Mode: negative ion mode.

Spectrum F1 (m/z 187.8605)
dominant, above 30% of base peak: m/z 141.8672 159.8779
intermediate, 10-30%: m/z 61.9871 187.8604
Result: Likely inorganic or metal-containing ion. Elutes at 736 s. Collision energy 30.

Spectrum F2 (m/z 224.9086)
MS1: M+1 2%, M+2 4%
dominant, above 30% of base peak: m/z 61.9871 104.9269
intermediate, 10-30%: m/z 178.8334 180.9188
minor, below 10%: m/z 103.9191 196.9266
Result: Likely inorganic or metal-containing ion. Elutes at 737 s. Collision energy 30.

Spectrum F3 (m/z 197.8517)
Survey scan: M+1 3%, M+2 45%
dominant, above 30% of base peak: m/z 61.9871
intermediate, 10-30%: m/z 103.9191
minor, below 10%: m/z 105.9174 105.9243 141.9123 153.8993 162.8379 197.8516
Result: Likely inorganic or metal-containing ion. Elutes at 737 s. Collision energy 30.

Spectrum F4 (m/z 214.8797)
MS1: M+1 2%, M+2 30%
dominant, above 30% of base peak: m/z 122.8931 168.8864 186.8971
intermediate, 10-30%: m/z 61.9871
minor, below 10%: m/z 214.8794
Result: Likely inorganic or metal-containing ion. Elutes at 738 s. Collision energy 30.

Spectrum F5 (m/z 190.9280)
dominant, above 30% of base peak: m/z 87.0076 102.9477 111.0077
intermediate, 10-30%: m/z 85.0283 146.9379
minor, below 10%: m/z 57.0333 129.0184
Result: Likely inorganic or metal-containing ion. The spectrum may be mixed. Elutes at 738 s. Collision energy 30.

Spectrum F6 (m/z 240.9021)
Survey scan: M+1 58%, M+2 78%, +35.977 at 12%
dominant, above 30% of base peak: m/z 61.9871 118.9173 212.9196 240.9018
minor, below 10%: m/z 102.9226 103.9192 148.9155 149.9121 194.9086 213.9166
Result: Likely inorganic or metal-containing ion. Elutes at 738 s. Collision energy 30.

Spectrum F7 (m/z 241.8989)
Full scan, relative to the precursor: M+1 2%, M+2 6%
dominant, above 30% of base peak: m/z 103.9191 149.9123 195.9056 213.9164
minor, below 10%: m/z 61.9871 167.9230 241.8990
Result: Likely inorganic or metal-containing ion. Elutes at 738 s. Collision energy 30.

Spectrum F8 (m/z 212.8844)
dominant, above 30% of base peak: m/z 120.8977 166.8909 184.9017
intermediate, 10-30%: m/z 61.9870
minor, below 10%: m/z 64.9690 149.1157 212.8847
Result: Likely inorganic or metal-containing ion. Elutes at 739 s. Collision energy 30.

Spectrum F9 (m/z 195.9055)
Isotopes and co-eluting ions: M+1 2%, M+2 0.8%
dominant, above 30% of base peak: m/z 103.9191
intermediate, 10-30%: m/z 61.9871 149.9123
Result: Likely inorganic or metal-containing ion. Elutes at 739 s. Collision energy 30.

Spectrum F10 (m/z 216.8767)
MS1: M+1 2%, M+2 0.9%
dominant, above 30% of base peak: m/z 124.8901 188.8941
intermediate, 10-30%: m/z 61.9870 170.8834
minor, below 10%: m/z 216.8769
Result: Likely inorganic or metal-containing ion. Elutes at 739 s. Collision energy 30.

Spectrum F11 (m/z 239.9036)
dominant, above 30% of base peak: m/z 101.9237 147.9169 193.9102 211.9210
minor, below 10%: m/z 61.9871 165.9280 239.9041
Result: Likely inorganic or metal-containing ion. Elutes at 740 s. Collision energy 30.

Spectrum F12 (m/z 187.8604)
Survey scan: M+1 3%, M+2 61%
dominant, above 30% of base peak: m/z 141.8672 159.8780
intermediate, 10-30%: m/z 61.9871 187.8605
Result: Likely inorganic or metal-containing ion. Elutes at 740 s. Collision energy 30.

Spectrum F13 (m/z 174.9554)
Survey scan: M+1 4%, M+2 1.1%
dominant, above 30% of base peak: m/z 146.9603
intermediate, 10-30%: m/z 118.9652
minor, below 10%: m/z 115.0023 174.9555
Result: Likely inorganic or metal-containing ion. Elutes at 740 s. Collision energy 30.

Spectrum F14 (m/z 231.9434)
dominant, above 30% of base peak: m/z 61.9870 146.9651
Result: Likely inorganic or metal-containing ion. Elutes at 740 s. Collision energy 30.

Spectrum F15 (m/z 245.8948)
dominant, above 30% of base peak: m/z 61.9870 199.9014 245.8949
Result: Likely inorganic or metal-containing ion. This scan alone may not settle the call. Elutes at 740 s. Collision energy 30.

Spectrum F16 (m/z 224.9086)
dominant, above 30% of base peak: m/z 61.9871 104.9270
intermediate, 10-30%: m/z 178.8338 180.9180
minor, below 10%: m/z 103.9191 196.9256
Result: Likely inorganic or metal-containing ion. Elutes at 741 s. Collision energy 30.

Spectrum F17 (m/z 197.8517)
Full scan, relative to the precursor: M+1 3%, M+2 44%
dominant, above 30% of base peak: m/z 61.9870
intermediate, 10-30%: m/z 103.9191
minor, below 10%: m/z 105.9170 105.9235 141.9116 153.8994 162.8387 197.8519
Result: Likely inorganic or metal-containing ion. Elutes at 741 s. Collision energy 30.

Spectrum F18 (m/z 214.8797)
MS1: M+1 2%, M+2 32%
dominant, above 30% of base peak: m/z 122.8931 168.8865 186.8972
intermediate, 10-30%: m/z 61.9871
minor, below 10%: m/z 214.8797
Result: Likely inorganic or metal-containing ion. Elutes at 741 s. Collision energy 30.

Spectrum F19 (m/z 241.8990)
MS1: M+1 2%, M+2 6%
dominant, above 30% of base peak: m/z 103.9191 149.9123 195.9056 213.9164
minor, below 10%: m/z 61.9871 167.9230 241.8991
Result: Likely inorganic or metal-containing ion. Elutes at 742 s. Collision energy 30.

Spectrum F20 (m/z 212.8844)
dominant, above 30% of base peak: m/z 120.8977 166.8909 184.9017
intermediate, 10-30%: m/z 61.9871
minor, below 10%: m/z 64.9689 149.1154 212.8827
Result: Likely inorganic or metal-containing ion. Elutes at 742 s. Collision energy 30.

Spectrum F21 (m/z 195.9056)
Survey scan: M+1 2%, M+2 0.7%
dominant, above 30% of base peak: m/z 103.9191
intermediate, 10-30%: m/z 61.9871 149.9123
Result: Likely inorganic or metal-containing ion. Elutes at 742 s. Collision energy 30.

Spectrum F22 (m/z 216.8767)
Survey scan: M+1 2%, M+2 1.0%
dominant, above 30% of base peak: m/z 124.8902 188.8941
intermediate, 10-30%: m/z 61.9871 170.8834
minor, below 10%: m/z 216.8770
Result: Likely inorganic or metal-containing ion. Elutes at 743 s. Collision energy 30.

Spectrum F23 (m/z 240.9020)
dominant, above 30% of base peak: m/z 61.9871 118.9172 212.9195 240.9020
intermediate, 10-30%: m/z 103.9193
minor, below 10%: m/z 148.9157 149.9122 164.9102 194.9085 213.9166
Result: Likely inorganic or metal-containing ion. Elutes at 743 s. Collision energy 30.

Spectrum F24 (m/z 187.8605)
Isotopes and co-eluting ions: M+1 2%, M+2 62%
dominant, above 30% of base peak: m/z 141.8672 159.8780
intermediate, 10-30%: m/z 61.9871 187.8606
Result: Likely inorganic or metal-containing ion. Elutes at 743 s. Collision energy 30.

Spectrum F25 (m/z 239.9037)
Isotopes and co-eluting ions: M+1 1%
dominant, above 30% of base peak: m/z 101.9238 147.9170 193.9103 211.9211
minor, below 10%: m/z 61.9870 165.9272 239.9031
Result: Likely inorganic or metal-containing ion. Elutes at 743 s. Collision energy 30.

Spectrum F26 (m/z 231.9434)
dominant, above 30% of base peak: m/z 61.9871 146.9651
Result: Likely inorganic or metal-containing ion. Elutes at 743 s. Collision energy 30.

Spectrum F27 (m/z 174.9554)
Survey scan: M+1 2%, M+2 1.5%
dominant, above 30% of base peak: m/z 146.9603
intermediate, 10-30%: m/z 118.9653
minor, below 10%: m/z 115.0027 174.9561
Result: Likely inorganic or metal-containing ion. Elutes at 743 s. Collision energy 30.

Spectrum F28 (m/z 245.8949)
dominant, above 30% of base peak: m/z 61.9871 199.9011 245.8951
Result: Likely inorganic or metal-containing ion. This scan alone may not settle the call. Elutes at 744 s. Collision energy 30.

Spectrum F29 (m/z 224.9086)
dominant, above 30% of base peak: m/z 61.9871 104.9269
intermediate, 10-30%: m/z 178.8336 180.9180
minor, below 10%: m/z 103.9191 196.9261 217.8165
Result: Likely inorganic or metal-containing ion. Elutes at 744 s. Collision energy 30.

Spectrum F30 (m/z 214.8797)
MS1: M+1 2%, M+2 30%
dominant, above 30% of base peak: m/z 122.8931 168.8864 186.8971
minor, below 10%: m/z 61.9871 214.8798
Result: Likely inorganic or metal-containing ion. Elutes at 745 s. Collision energy 30.

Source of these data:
Species: Arabidopsis thaliana
Acquired on: Thermo Q Exactive HF hybrid Orbitrap
This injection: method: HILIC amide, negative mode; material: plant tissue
Data set: Arabidopsis Nit1 knockout metabolomics
